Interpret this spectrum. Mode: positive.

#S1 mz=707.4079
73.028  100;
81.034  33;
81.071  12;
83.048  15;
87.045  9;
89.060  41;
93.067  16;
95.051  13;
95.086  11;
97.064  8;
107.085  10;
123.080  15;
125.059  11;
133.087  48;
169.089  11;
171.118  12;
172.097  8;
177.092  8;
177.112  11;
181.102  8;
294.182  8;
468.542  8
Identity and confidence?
Not annotated. Retention 10.4 min.

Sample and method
Species: Mus musculus
Acquired on: 6545 Q-TOF LC/MS
Extract: chloroform-methanol-water (1:3:1)
Treatment: sham (no EV treatment)
Material: bronchoalveolar lavage fluid
Latitude and longitude as deposited: 40.00 N, 83.02 W
Health: ARDS model
Dataset: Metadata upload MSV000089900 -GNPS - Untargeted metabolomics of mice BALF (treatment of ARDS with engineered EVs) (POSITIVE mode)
